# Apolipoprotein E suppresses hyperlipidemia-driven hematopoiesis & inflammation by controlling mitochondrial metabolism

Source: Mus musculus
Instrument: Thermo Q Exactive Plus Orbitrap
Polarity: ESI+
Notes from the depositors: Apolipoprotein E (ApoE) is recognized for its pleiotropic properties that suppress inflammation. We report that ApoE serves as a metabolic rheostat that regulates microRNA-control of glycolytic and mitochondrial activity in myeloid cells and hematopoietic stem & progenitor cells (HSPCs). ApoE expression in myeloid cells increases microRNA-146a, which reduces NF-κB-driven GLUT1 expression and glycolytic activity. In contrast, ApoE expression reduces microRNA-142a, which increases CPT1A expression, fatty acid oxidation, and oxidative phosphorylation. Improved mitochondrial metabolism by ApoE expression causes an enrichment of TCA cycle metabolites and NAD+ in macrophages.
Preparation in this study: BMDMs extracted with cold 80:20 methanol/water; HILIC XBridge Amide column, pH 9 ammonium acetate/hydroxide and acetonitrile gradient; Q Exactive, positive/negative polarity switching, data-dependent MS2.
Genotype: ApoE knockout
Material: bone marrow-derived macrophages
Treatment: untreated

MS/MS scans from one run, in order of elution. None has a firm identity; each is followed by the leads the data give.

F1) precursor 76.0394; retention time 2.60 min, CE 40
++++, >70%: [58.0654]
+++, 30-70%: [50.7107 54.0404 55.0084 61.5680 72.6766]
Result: Composition C2H6NO2+; not identified further. Much of the strong signal is not assigned to this ion.

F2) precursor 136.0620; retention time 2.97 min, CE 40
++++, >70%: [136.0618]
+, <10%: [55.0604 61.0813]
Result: Composition C5H6N5+; not identified further. This scan alone may not settle the call.

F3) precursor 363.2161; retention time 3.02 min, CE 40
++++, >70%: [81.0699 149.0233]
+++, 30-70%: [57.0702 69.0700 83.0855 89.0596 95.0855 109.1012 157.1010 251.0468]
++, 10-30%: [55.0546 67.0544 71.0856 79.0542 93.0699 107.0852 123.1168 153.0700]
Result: C21H31O5+; most likely C21H30O5 as [M+H]+. No structure assigned. Confidence 0.86. The spectrum may be mixed.
Peak formulas, by exact mass: m/z 157.1010 C12H13+; m/z 153.0700 C12H9+; m/z 149.0233 C8H5O3+; m/z 123.1168 C9H15+; m/z 109.1012 C8H13+; m/z 107.0852 C8H11+; m/z 95.0855 C7H11+; m/z 93.0699 C7H9+; m/z 83.0855 C6H11+; m/z 81.0699 C6H9+; m/z 79.0542 C6H7+; m/z 71.0856 C5H11+; m/z 69.0700 C5H9+; m/z 67.0544 C5H7+; m/z 57.0702 C4H9+; m/z 55.0546 C4H7+

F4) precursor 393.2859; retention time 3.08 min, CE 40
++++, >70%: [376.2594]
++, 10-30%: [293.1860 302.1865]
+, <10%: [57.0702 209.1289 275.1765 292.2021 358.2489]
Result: [M+NH4]+ of C21H33N3O3; best candidate, uncertain: CC(C)(C)C(=O)Nc1cc(NC(=O)C(C)(C)C)cc(NC(=O)C(C)(C)C)c1. Class: Benzene and substituted derivatives. Confidence 0.65.
Chance of each structure for C21H33N3O3 [M+NH4]+: CC(C)(C)C(=O)Nc1cc(NC(=O)C(C)(C)C)cc(NC(=O)C(C)(C)C)c1: 65%; N-[3,5-bis(2-methylbutanoylamino)phenyl]-2-methylbutanamide, CCC(C)C(=O)Nc1cc(NC(=O)C(C)CC)cc(NC(=O)C(C)CC)c1: 5%; not listed: 30%
Peak formulas, by exact mass: m/z 376.2594 C21H34N3O3+ loss of NH3; m/z 293.1860 C16H25N2O3+ loss of C5H12N2; m/z 292.2021 C16H26N3O2+ loss of C5H11NO; m/z 209.1289 C11H17N2O2+ loss of C10H20N2O; m/z 57.0702 C4H9+

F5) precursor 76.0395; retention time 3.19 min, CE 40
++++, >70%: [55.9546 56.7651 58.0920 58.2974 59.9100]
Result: Tentative composition C2H6NO2+. This scan alone may not settle the call. Much of the strong signal is not assigned to this ion.

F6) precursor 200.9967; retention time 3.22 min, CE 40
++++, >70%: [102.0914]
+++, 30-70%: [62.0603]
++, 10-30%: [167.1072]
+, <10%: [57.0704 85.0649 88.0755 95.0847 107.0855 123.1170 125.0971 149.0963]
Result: Not annotated.

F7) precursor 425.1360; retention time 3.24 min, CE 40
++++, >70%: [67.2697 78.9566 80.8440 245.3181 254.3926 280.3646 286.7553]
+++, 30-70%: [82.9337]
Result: Tentative composition C22H26KO6+. Much of the strong signal is not assigned to this ion.

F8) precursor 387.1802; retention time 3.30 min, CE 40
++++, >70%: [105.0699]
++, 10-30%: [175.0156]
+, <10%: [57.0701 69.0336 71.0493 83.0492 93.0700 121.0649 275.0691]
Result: C22H27O6+; most likely C22H26O6 as [M+H]+. No structure assigned. Confidence 0.75.
Chance of each structure for C22H26O6 [M+H]+: Cc1ccc(C2OC3COC(c4ccc(C)cc4)OC3C(C(O)CO)O2)cc1: 51%; Cc1ccc(C2OCC(C(O)C(O)C3COC(c4ccc(C)cc4)O3)O2)cc1: 5%; not listed: 44%
Peak formulas, by exact mass: m/z 121.0649 C8H9O+; m/z 105.0699 C8H9+; m/z 93.0700 C7H9+; m/z 83.0492 C5H7O+; m/z 69.0336 C4H5O+

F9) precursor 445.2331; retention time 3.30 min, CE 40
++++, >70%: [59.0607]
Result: Tentative composition C24H33N2O6+. This ion alone may not settle the call. Confidence 0.72.
Peak formulas, by exact mass: m/z 59.0607 C2H7N2+

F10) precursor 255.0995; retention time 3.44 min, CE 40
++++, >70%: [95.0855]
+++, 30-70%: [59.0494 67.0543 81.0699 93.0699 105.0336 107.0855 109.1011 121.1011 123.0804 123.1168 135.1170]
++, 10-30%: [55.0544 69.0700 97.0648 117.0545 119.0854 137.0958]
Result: Low-mass fragments fit 135.1170 C10H15+, 123.0804 C8H11O+, 121.1011 C9H13+, 119.0854 C9H11+, 117.0545 C5H9O3+, 109.1011 C8H13+, 107.0855 C8H11+, 97.0648 C6H9O+, 95.0855 C7H11+, 93.0699 C7H9+, 81.0699 C6H9+, 69.0700 C5H9+, 67.0543 C5H7+, 59.0494 C3H7O+, 55.0544 C4H7+. The spectrum may be mixed.

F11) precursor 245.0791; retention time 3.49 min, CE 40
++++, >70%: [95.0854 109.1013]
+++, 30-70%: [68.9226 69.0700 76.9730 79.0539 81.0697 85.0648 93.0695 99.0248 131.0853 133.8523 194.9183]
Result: Tentative composition C12H14NaO4+. This scan alone may not settle the call. Confidence 0.73. The spectrum may be mixed.
Chance of each structure for C12H14O4 [M+Na]+: dimecrotic acid, COc1ccc(C(C)=CC(=O)O)c(OC)c1: 21%; not listed: 79%
Peak formulas, by exact mass: m/z 131.0853 C10H11+ loss of C2H3NaO4; m/z 109.1013 C8H13+ loss of C4HNaO4; m/z 95.0854 C7H11+ loss of C5H3NaO4; m/z 93.0695 C7H9+ loss of C5H5NaO4; m/z 85.0648 C5H9O+ loss of C7H5NaO3; m/z 81.0697 C6H9+ loss of C6H5NaO4; m/z 79.0539 C6H7+ loss of C6H7NaO4; m/z 69.0700 C5H9+ loss of C7H5NaO4

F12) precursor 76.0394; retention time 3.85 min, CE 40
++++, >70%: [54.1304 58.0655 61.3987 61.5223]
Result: Tentative composition C2H6NO2+. This scan alone may not settle the call. Much of the strong signal is not assigned to this ion.

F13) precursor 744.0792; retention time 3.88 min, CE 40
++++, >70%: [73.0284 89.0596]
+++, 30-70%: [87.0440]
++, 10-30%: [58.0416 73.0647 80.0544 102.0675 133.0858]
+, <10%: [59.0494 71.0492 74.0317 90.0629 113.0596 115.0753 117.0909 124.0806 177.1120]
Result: Low-mass fragments fit 133.0858 C6H13O3+, 89.0596 C4H9O2+, 87.0440 C4H7O2+, 73.0647 C4H9O+, 73.0284 C3H5O2+, 71.0492 C4H7O+. The spectrum may be mixed.

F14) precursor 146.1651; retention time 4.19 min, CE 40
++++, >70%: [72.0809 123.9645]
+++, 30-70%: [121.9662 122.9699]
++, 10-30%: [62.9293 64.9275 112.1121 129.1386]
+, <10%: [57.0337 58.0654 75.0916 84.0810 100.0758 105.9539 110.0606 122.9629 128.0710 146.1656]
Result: Composition C7H20N3+; not identified further. This scan alone may not settle the call. Much of the strong signal is not assigned to this ion. The spectrum may be mixed.

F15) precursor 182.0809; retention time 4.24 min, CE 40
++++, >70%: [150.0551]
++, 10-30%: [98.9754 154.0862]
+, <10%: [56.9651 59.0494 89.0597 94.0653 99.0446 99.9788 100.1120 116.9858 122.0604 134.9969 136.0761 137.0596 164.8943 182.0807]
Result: C9H12NO3+; most likely C9H11NO3 as [M+H]+. No structure assigned. Confidence 0.85. The spectrum may be mixed.
Peak formulas, by exact mass: m/z 182.0807 C9H12NO3+ precursor; m/z 154.0862 C8H12NO2+ loss of CO; m/z 150.0551 C8H8NO2+ loss of CH4O; m/z 137.0596 C8H9O2+ loss of CH3NO; m/z 136.0761 C8H10NO+ loss of CH2O2; m/z 122.0604 C7H8NO+ loss of C2H4O2; m/z 99.0446 C5H7O2+ loss of C4H5NO; m/z 94.0653 C6H8N+ loss of C3H4O3; m/z 89.0597 C4H9O2+ loss of C5H3NO; m/z 59.0494 C3H7O+ loss of C6H5NO2

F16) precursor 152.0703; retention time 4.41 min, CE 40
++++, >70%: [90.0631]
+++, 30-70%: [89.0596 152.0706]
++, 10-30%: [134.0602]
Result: C8H10NO2+; most likely C8H9NO2 as [M+H]+. No structure assigned. The spectrum may be mixed.

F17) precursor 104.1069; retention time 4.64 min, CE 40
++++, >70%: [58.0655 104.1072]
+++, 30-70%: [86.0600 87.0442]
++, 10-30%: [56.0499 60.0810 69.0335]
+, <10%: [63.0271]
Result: Likely Choline, C[N+](C)(C)CCO or a close isomer (C5H14NO, [M]+). Class: Organonitrogen compounds. Confidence 0.80. The spectrum may be mixed.
Chance of each structure for C5H14NO [M]+: Choline, C[N+](C)(C)CCO: 47%; not listed: 53%
Peak formulas, by exact mass: m/z 104.1072 C5H14NO+ precursor; m/z 60.0810 C3H10N+ loss of C2H4O; m/z 58.0655 C3H8N+ loss of C2H6O; m/z 56.0499 C3H6N+ loss of C2H8O

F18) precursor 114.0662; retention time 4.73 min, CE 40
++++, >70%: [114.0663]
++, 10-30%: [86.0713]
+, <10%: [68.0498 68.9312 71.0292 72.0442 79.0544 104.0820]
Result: [M+H]+ of C4H7N3O; a weak lead is Creatinine, CN1CC(=O)NC1=N or something close to it. Class: Carboxylic acids and derivatives. Confidence 0.52.
Chance of each structure: Creatinine, CN1CC(=O)NC1=N as [M+H]+: 26%; Creatine, CN(CC(=O)O)C(=N)N as [M+H-H2O]+: 7%; not listed: 67%
Peak formulas, by exact mass: m/z 114.0663 C4H8N3O+ precursor; m/z 86.0713 C3H8N3+ loss of CO; m/z 72.0442 C3H6NO+ loss of CH2N2

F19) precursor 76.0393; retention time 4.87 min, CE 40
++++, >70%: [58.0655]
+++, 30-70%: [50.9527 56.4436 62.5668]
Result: Composition C2H6NO2+; not identified further. This scan alone may not settle the call. Much of the strong signal is not assigned to this ion.

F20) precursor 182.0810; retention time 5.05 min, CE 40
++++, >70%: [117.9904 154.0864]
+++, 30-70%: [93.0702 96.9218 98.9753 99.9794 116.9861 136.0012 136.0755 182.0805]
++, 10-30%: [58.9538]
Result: Tentative composition C9H12NO3+. This scan alone may not settle the call. Much of the strong signal is not assigned to this ion. The spectrum may be mixed.

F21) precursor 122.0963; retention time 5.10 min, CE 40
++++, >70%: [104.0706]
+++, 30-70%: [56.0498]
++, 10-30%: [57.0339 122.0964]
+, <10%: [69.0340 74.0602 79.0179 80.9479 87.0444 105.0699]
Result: Composition C8H12N+; not identified further. The spectrum may be mixed.

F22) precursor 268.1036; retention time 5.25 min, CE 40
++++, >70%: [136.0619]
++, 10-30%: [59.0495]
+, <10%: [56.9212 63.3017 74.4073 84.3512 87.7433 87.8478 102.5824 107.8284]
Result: Composition C10H14N5O4+; not identified further. Confidence 0.92.
Chance of each structure for C10H13N5O4 [M+H]+: Adenosine, Nc1ncnc2c1ncn2C1OC(CO)C(O)C1O: 27%; 2-(hydroxymethyl)-5-(2-imino-1H-purin-9-yl)oxolane-3,4-diol, N=c1nc2c(c[nH]1)ncn2C1OC(CO)C(O)C1O: 4%; not listed: 69%
Peak formulas, by exact mass: m/z 136.0619 C5H6N5+ loss of C5H8O4; m/z 59.0495 C3H7O+

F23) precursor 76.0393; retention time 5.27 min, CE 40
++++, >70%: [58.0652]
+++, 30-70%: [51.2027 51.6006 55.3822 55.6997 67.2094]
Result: Tentative composition C2H6NO2+. This scan alone may not settle the call. Much of the strong signal is not assigned to this ion.

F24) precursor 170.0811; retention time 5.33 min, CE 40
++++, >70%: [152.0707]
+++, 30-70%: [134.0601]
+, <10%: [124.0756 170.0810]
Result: Likely pyridoxine, Cc1ncc(CO)c(CO)c1O or a close isomer (C8H11NO3, [M+H]+). Class: Pyridines and derivatives. Confidence 0.85.
Chance of each structure for C8H11NO3 [M+H]+: pyridoxine, Cc1ncc(CO)c(CO)c1O: 46%; not listed: 54%
Peak formulas, by exact mass: m/z 170.0810 C8H12NO3+ precursor; m/z 152.0707 C8H10NO2+ loss of H2O; m/z 134.0601 C8H8NO+ loss of 2 H2O

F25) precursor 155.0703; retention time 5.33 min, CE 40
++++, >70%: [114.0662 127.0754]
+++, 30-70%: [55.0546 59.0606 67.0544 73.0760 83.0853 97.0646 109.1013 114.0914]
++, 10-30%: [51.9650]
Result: Tentative composition C8H11O3+. The spectrum may be mixed.
